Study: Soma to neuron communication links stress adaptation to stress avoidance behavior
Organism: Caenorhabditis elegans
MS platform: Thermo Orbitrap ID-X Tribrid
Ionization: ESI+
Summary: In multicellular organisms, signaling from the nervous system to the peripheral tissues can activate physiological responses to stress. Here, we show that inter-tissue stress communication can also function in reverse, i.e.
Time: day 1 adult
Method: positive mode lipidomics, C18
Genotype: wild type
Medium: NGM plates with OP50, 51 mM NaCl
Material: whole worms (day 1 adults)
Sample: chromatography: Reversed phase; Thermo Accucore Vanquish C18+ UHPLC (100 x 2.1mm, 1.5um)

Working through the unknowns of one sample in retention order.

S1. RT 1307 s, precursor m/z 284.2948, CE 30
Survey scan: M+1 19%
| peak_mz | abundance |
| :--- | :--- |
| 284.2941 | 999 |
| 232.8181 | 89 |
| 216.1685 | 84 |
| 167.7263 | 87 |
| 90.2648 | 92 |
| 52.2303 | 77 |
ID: Best ion formula, uncertain: C18H38NO+. May be an in-source fragment.

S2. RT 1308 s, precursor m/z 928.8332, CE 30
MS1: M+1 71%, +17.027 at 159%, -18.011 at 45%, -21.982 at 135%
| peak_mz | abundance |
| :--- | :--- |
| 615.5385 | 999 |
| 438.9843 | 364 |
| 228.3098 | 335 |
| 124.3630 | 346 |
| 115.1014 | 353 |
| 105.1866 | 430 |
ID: Best ion formula, uncertain: C59H110NO6+. Much of the strong signal is not assigned to this ion.

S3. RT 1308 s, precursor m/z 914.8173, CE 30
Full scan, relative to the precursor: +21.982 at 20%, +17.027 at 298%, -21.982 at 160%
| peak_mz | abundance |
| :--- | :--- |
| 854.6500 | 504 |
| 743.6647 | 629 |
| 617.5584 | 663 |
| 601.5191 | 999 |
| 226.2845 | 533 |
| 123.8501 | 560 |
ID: Best ion formula, uncertain: C58H108NO6+. Much of the strong signal is not assigned to this ion.

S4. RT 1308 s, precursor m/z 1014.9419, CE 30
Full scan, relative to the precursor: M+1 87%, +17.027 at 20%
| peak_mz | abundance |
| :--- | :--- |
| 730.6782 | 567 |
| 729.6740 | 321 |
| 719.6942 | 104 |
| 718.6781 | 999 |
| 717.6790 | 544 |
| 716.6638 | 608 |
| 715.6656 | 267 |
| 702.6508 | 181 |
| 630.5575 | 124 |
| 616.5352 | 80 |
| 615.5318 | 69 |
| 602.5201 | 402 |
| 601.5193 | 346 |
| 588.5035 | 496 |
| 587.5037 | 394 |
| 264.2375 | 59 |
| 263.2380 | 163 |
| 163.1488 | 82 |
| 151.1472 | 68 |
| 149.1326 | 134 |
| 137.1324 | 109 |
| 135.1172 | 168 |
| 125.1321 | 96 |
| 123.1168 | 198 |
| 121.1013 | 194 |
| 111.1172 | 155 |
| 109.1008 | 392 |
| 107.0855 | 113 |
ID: Composition C65H124NO6+; not identified further.

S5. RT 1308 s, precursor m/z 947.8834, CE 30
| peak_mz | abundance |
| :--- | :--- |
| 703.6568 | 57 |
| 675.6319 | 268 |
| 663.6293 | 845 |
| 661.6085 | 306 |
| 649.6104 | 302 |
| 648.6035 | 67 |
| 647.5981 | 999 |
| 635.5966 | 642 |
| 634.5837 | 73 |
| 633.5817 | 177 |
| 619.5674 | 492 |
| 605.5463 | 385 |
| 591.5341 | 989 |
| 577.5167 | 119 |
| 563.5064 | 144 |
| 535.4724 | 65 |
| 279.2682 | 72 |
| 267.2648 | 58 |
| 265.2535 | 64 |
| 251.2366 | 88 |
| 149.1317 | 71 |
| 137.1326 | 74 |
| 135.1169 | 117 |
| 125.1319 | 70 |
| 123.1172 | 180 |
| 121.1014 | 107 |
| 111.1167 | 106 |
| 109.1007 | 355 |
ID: Composition C60H116NO6+; not identified further. Class: Glycerolipids. The selected precursor is its M+1 isotope peak. Estimated probability 0.96. The spectrum may be mixed.

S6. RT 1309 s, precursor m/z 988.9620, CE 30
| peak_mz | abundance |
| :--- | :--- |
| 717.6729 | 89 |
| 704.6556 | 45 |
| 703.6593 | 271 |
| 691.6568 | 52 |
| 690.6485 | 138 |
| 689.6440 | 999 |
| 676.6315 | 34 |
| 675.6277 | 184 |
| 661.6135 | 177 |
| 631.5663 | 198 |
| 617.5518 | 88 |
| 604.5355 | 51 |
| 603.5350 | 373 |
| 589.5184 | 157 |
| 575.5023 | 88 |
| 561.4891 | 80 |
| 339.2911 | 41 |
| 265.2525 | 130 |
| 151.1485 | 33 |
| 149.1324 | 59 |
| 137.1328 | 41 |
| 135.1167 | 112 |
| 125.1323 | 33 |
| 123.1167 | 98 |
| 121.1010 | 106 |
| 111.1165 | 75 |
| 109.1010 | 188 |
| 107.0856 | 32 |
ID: Low-mass fragments fit 149.1324 C11H17+, 135.1167 C10H15+, 123.1167 C9H15+, 121.1010 C9H13+, 111.1165 C8H15+, 109.1010 C8H13+. The spectrum may be mixed.

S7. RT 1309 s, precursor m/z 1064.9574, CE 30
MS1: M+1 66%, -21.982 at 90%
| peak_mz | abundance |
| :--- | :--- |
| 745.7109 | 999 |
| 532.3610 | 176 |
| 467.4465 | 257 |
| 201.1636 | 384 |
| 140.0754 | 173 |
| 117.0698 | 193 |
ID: Best ion formula, uncertain: C69H126NO6+.

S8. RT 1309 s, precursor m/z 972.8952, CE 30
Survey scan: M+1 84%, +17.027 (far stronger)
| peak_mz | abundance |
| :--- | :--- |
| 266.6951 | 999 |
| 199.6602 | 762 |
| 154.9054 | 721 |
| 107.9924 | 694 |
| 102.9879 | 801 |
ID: Best ion formula, uncertain: C62H118NO6+. Much of the strong signal is not assigned to this ion.

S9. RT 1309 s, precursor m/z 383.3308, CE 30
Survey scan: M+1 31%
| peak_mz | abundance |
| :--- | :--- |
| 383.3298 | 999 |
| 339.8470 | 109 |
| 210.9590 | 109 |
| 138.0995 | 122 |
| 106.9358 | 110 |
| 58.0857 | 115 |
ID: Best ion formula, uncertain: C27H43O+. This scan alone may not settle the call.

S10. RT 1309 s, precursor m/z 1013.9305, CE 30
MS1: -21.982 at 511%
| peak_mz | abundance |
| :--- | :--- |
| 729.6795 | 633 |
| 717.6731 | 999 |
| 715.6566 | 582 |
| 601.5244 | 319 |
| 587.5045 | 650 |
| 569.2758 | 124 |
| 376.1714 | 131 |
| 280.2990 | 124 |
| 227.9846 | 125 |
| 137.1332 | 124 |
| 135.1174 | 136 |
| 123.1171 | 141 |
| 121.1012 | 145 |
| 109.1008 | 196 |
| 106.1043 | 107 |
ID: Best ion formula, uncertain: C65H122NO6+.

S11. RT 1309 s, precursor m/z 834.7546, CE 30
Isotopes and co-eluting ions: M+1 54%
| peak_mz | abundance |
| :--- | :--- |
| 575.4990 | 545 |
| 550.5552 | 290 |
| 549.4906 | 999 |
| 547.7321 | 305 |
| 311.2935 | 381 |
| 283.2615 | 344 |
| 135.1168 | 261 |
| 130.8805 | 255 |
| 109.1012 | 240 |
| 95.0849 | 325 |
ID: Composition C52H100NO6+; not identified further.

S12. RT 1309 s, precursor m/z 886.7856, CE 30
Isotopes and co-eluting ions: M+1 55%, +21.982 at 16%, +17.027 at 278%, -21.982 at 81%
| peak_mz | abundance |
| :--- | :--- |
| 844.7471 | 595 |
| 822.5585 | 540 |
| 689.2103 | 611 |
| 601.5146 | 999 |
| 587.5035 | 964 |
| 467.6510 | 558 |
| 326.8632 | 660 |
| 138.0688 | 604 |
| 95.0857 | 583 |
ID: Composition C56H104NO6+; not identified further.

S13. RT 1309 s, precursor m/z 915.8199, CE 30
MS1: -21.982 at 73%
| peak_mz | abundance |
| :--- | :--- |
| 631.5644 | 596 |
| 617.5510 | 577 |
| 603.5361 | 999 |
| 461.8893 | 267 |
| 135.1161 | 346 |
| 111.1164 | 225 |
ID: Composition C58H108NO6+; not identified further. Class: Glycerolipids. The selected precursor is its M+1 isotope peak. Estimated probability 0.96.

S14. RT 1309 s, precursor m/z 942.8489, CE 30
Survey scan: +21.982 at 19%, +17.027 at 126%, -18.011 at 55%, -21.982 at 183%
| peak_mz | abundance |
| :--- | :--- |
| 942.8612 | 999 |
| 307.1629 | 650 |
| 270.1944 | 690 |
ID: Best ion formula, uncertain: C60H112NO6+. This scan alone may not settle the call. Much of the strong signal is not assigned to this ion.

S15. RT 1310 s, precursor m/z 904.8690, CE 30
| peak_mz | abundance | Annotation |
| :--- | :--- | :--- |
| 631.5635 | 59 |  |
| 620.5742 | 58 |  |
| 619.5646 | 686 | C40H75O4+ |
| 618.5541 | 142 |  |
| 617.5502 | 440 |  |
| 606.5528 | 116 |  |
| 605.5507 | 999 | C39H73O4+ |
| 604.5369 | 177 |  |
| 603.5346 | 378 |  |
| 592.5410 | 55 |  |
| 591.5350 | 756 | C38H71O4+ |
| 590.5234 | 108 |  |
| 589.5189 | 122 |  |
| 577.5251 | 51 |  |
| 575.5032 | 74 |  |
| 279.2695 | 57 |  |
| 265.2529 | 125 | C18H33O+ |
| 165.1642 | 44 | C12H21+ |
| 151.1481 | 51 | C11H19+ |
| 149.1327 | 74 | C11H17+ |
| 137.1323 | 57 | C10H17+ |
| 135.1167 | 163 | C10H15+ |
| 123.1168 | 152 | C9H15+ |
| 121.1010 | 149 | C9H13+ |
| 111.1166 | 129 | C8H15+ |
| 109.1010 | 276 | C8H13+ |
| 97.1010 | 221 | C7H13+ |
| 95.0853 | 370 | C7H11+ |
ID: Best ion formula, uncertain: C58H114NO5+. The spectrum may be mixed.

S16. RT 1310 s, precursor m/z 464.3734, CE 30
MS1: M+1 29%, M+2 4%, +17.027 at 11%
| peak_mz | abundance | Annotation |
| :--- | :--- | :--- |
| 343.7314 | 53 |  |
| 234.9540 | 60 |  |
| 217.9936 | 52 |  |
| 135.0266 | 49 |  |
| 100.1030 | 52 |  |
| 94.9447 | 55 |  |
| 88.1121 | 168 | C5H14N+ |
| 74.0963 | 999 | C4H12N+ |
ID: Best ion formula, uncertain: C28H50NO4+. Estimated probability 0.82.

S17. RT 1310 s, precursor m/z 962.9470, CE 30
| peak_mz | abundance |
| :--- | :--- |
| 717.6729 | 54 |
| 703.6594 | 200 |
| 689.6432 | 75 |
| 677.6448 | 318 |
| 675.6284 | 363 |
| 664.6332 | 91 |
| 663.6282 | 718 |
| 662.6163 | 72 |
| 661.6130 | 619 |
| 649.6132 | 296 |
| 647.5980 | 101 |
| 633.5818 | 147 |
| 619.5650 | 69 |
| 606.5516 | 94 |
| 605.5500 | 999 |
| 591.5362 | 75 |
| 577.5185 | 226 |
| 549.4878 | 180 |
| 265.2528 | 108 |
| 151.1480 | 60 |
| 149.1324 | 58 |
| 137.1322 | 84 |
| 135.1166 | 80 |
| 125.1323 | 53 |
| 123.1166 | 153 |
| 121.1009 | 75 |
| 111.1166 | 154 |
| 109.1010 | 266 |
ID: Low-mass fragments fit 151.1480 C11H19+, 149.1324 C11H17+, 137.1322 C10H17+, 135.1166 C10H15+, 125.1323 C9H17+, 123.1166 C9H15+, 121.1009 C9H13+, 111.1166 C8H15+, 109.1010 C8H13+. The spectrum may be mixed.

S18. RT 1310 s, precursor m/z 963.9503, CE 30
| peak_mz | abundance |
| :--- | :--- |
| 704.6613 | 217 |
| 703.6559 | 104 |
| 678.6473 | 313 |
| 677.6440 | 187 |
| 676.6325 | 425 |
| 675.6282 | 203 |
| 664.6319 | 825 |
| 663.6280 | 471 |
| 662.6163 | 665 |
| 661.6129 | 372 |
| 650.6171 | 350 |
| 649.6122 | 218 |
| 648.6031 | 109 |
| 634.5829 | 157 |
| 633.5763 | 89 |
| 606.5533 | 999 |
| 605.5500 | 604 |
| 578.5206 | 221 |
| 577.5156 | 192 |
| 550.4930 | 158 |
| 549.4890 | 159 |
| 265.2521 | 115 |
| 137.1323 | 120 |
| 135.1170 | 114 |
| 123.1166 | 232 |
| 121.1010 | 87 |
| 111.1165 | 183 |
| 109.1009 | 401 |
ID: Low-mass fragments fit 137.1323 C10H17+, 135.1170 C10H15+, 123.1166 C9H15+, 121.1010 C9H13+, 111.1165 C8H15+, 109.1009 C8H13+. The spectrum may be mixed.

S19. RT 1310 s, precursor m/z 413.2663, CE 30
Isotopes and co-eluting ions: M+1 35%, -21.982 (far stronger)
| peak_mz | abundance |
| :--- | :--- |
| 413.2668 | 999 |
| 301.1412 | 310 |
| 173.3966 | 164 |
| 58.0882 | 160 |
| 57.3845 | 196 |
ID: Best ion formula, uncertain: C24H38NaO4+. This scan alone may not settle the call.
